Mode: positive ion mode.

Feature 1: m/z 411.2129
81.0697:5[C6H9+] 83.0101:3[C2H4NaO2+] 95.0853:3[C7H11+] 105.0697:2[C8H9+] 107.0852:2[C8H11+] 109.1009:2[C8H13+] 119.0853:2[C9H11+] 133.1009:3[C10H13+] 145.1009:2[C11H13+] 147.1165:2[C11H15+] 159.1167:2[C12H15+] 161.1322:2[C12H17+] 163.0362:10[C7H8NaO3+] 182.1170:2 188.0551:2 189.1634:2[C14H21+] 214.1069:3 225.1632:2[C17H21+] 251.1790:2[C19H23+] 269.1894:3[C19H25O+] 271.1663:20[C16H24NaO2+] 272.1695:2 304.1536:2 351.1922:24[C21H28NaO3+] 352.1949:4 371.2185:2 393.2775:2 411.2136:100[precursor]
What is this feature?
Likely formula C23H32O5 ([M+Na]+, ion C23H32NaO5+). Estimated probability 0.88. tR 327 s.

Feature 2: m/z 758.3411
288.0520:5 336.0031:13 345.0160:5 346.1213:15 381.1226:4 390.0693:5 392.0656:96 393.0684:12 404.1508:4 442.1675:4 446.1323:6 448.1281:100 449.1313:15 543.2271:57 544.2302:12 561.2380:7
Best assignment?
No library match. No confident formula. tR 328 s.

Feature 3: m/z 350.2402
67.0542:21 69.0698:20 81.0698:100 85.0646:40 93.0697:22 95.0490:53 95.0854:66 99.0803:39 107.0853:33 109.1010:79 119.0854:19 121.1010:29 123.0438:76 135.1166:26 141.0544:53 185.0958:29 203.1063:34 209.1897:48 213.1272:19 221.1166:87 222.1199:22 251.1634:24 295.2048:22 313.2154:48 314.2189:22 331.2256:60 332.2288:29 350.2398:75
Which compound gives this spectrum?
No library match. No confident formula. Small ions: 141.0544 C7H9O3+, 135.1166 C10H15+, 123.0438 C7H7O2+, 121.1010 C9H13+, 119.0854 C9H11+, 109.1010 C8H13+, 107.0853 C8H11+, 99.0803 C6H11O+, 95.0854 C7H11+, 95.0490 C6H7O+, 93.0697 C7H9+, 85.0646 C5H9O+, 81.0698 C6H9+, 69.0698 C5H9+, 67.0542 C5H7+. tR 326 s.

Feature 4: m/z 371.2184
138.0547:5 163.0362:36[C7H8NaO3+] 210.1121:2 231.1715:23[C14H24NaO+] 232.1749:2 371.2182:100[precursor]
What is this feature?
Likely formula C21H32O4 ([M+Na]+, ion C21H32NaO4+). A better scan would help confirm this. Estimated probability 0.88. tR 332 s.

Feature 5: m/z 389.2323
67.0542:10[C5H7+] 81.0697:8[C6H9+] 95.0490:15[C6H7O+] 95.0854:6[C7H11+] 105.0697:11[C8H9+] 107.0853:11[C8H11+] 109.1010:100[C8H13+] 119.0853:14[C9H11+] 123.0438:15[C7H7O2+] 131.0853:8[C10H11+] 133.1009:12[C10H13+] 141.0544:19[C7H9O3+] 145.1009:17[C11H13+] 147.1165:19[C11H15+] 159.1165:8[C12H15+] 173.1321:8[C13H17+] 187.1478:14[C14H19+] 189.1634:18[C14H21+] 199.1478:9[C15H19+] 201.1634:8[C15H21+] 221.1165:10[C13H17O3+] 247.1322:14[C15H19O3+] 273.1480:11[C17H21O3+] 293.1894:11[C21H25O+] 311.1998:22[C21H27O2+] 329.2103:67[C21H29O3+] 330.2136:11 342.2055:7
Best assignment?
Likely formula C23H32O5 ([M+H]+, ion C23H33O5+). Estimated probability 0.89. tR 331 s.
Possible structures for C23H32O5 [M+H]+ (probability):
11% Tricycloalternarene b, CC(=O)OCC(C)=CCCC(C)C1=CCC2(C)OC3=C(CC12)C(=O)C(O)CC3
4% CC(=O)OC(C)(C)C=CCC(C)C1=CCC2(C)OC3=C(CC12)C(=O)C(O)CC3 (in silico)
4% CC(=O)OCC(C)=CCCC(C)C1=CCC2(C)OC3=C(CC12)C(=O)CCC3O (in silico)
81% something else

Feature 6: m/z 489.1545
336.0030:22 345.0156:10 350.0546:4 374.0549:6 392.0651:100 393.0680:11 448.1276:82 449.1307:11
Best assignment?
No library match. No confident formula. tR 330 s.

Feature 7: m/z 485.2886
67.0542:15[C5H7+] 85.0646:9[C5H9O+] 95.0490:56[C6H7O+] 95.0853:6[C7H11+] 97.0647:8[C6H9O+] 107.0853:5[C8H11+] 111.0802:16[C7H11O+] 113.0594:21[C6H9O2+] 123.0802:9[C8H11O+] 145.1009:7[C11H13+] 147.1165:5[C11H15+] 163.1113:6[C11H15O+] 173.0955:6[C12H13O+] 265.1584:11[C19H21O+] 281.1531:5 283.1688:33[C19H23O2+] 293.1890:10 311.1998:30[C21H27O2+] 313.2161:7[C21H29O2+] 339.1941:7 367.2261:7[C24H31O3+] 389.2466:14[C27H33O2+] 407.2569:100[C27H35O3+] 408.2609:19 425.2673:21[C27H37O4+] 467.2778:43 468.2809:9 485.2877:74[precursor]
Annotation?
Best ion formula, uncertain: C27H42NaO6+. A better scan would help confirm this. Estimated probability 0.54. tR 330 s.

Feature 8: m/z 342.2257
62.0602:35 69.0698:13[C5H9+] 81.0697:17[C6H9+] 95.0490:12[C6H7O+] 95.0854:18[C7H11+] 107.0854:15[C8H11+] 109.1010:37[C8H13+] 119.0853:16[C9H11+] 121.1009:12[C9H13+] 123.0438:39[C7H7O2+] 133.1010:13[C10H13+] 145.1009:27[C11H13+] 147.1165:17[C11H15+] 152.0704:23[C8H10NO2+] 155.0700:13[C8H11O3+] 159.1164:35[C12H15+] 173.1320:53[C13H17+] 180.0651:35[C9H10NO3+] 187.1477:31[C14H19+] 199.1478:100[C15H19+] 201.1633:13[C15H21+] 247.1686:48[C16H23O2+] 265.1794:19[C16H25O3+] 278.0497:38 298.1794:44 319.0762:20 324.1946:36 325.1783:15
Identity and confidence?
Best ion formula, uncertain: C18H32NO5+. Estimated probability 0.76. tR 331 s.

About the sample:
Organism: Alternaria
Instrument: Q Exactive
Sample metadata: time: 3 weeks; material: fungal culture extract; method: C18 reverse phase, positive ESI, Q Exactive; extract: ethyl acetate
Data set: Chemical and Genetic Fungal Diversity
